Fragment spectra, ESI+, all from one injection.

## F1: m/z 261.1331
83.050 : 11 C5H7O+ (loss of C7H14O5)
83.087 : 1
84.961 : 2
85.065 : 1
88.041 : 2
89.060 : 7 C4H9O2+ (loss of C8H12O4)
100.077 : 1
101.061 : 2
109.066 : 4
111.044 : 16 C6H7O2+ (loss of C6H14O4)
113.061 : 5 C6H9O2+ (loss of C6H12O4)
114.092 : 2
123.093 : 1
127.075 : 11 C7H11O2+ (loss of C5H10O4)
129.056 : 8 C6H9O3+ (loss of C6H12O3)
137.061 : 2
149.025 : 6
149.072 : 2
155.070 : 100
156.074 : 11
173.081 : 33 C8H13O4+ (loss of C4H8O2)
174.086 : 3
199.099 : 5 C10H15O4+ (loss of C2H6O2)
216.079 : 2
217.110 : 5 C10H17O5+ (loss of C2H4O)
244.071 : 20
245.078 : 3
261.133 : 39 precursor
Assignment: Ion formula probably C12H21O6+. Observed at 2.2 min.
Ranked candidates for C12H20O6 [M+H]+: 1,4,7,10-tetraoxacyclohexadecane-11,16-dione, O=C1CCCCC(=O)OCCOCCOCCO1 0.48; other 0.52

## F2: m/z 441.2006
293.142 : 4 C17H17N4O+ (loss of C6H9N2NaO)
294.141 : 1
319.116 : 19 C16H16N4NaO2+ (loss of C7H10N2)
320.120 : 5
441.200 : 100 precursor
Assignment: Tentatively Cc1ccc(NC(=O)NC(C)c2ccccn2)cc1NC(=O)NC(C)c1ccccn1 or a related isomer (C23H26N6O2, [M+Na]+). Another ion of the same compound would help confirm this. Observed at 2.2 min.

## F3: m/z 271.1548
84.961 : 3
89.061 : 4
100.077 : 2
103.077 : 4
106.066 : 6 C7H8N+ (loss of C8H11N3O)
108.068 : 6
123.092 : 100 C7H11N2+ (loss of C8H8N2O)
124.095 : 10
147.103 : 1
149.071 : 6 C8H9N2O+ (loss of C7H10N2)
186.224 : 3
192.912 : 1
210.923 : 1
238.920 : 1
248.902 : 1
253.167 : 1
254.133 : 5
271.156 : 14 precursor
Assignment: Ion formula probably C15H19N4O+. Observed at 2.2 min.
Ranked candidates for C15H18N4O [M+H]+: 1,3-bis(5-amino-2-methylphenyl)urea, Cc1ccc(N)cc1NC(=O)Nc1cc(N)ccc1C 0.23; 1,3-bis(3-amino-4-methylphenyl)urea, Cc1ccc(NC(=O)Nc2ccc(C)c(N)c2)cc1N 0.07; other 0.70

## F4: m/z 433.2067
83.050 : 7 C5H7O+
83.086 : 1
89.024 : 1
89.060 : 11 C4H9O2+
101.060 : 2
102.092 : 2
111.044 : 14 C6H7O2+
113.060 : 2
127.075 : 5 C7H11O2+
129.055 : 5 C6H9O3+
133.086 : 7
137.060 : 1
155.070 : 100
156.073 : 10
173.081 : 20 C8H13O4+
174.084 : 2
177.112 : 2
199.096 : 2
202.107 : 2
217.107 : 14 C10H17O5+
218.110 : 2
261.133 : 2
345.154 : 2
389.180 : 7 C18H29O9+ (loss of C2H4O)
390.183 : 2
415.252 : 1
433.207 : 31 precursor
Assignment: Tentatively 1,4,7,14,17,20-hexaoxacyclohexacosane-8,13,21,26-tetrone, O=C1CCCCC(=O)OCCOCCOC(=O)CCCCC(=O)OCCOCCO1 (C20H32O10, [M+H]+). Observed at 2.3 min.
Ranked candidates for C20H32O10 [M+H]+: 1,4,7,14,17,20-hexaoxacyclohexacosane-8,13,21,26-tetrone, O=C1CCCCC(=O)OCCOCCOC(=O)CCCCC(=O)OCCOCCO1 0.67; other 0.33

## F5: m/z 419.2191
106.066 : 5 C7H8N+
108.070 : 5
123.092 : 100 C7H11N2+
124.095 : 8
149.071 : 22 C8H9N2O+
150.076 : 2
271.129 : 1
271.155 : 17 C15H19N4O+ (loss of C8H8N2O)
272.159 : 3
297.134 : 5 C16H17N4O2+ (loss of C7H10N2)
298.142 : 1
Assignment: Tentatively Cc1ccc(NC(=O)NC(C)c2ccccn2)cc1NC(=O)NC(C)c1ccccn1 or a related isomer (C23H26N6O2, [M+H]+). Observed at 2.3 min.

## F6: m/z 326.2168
87.044 : 16 C4H7O2+
89.060 : 100 C4H9O2+
90.065 : 6
101.061 : 10 C5H9O2+
103.076 : 17 C5H11O2+
117.091 : 10 C6H13O2+
123.084 : 2
123.093 : 7
131.072 : 6 C6H11O3+ (loss of C8H21NO4)
133.086 : 85
134.091 : 5
135.103 : 6 C6H15O3+ (loss of C8H17NO4)
147.103 : 6 C7H15O3+ (loss of C7H17NO4)
149.071 : 30
149.109 : 8
167.084 : 21
175.089 : 11
177.112 : 12 C8H17O4+ (loss of C6H15NO3)
193.097 : 45
207.113 : 22
211.111 : 25
221.140 : 3
250.122 : 3
251.140 : 13
265.151 : 2
283.171 : 8
309.194 : 2
326.216 : 53 precursor
Assignment: The ion is C14H32NO7+. A better scan would help confirm this. Observed at 2.3 min.

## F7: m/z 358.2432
87.045 : 2
89.060 : 72 C4H9O2+
90.063 : 4
103.076 : 100 C5H11O2+ (*CCOCCOC)
104.079 : 6
117.091 : 1
133.086 : 53
134.089 : 4
147.101 : 43 C7H15O3+ (*CCOCCOCCOC)
148.105 : 4
177.112 : 16 C8H17O4+ (loss of C7H19NO4)
178.115 : 2
191.127 : 2
221.139 : 2
253.164 : 3
297.190 : 2
341.217 : 34 C15H33O8+ (loss of NH3)
342.220 : 8
358.242 : 2 precursor
Assignment: Likely COCCOCCOCCOCCOCCOCCOCCO (C15H32O8, [M+NH4]+). Observed at 2.3 min.
Ranked candidates for C15H32O8 [M+NH4]+: COCCOCCOCCOCCOCCOCCOCCO 0.76; other 0.24

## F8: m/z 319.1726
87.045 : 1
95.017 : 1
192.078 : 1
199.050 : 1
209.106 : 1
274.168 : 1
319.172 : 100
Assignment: The ion is C13H28NaO7+. Another ion of the same compound would help confirm this. Observed at 2.3 min.

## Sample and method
Sample origin: Homo sapiens
Mass spectrometer: Q Exactive
Study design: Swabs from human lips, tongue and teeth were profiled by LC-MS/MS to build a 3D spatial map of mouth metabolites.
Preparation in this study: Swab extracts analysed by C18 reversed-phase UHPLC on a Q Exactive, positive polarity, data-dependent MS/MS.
Material: mouth swab
Method: C18 RP-UHPLC, Q Exactive, positive mode
Project: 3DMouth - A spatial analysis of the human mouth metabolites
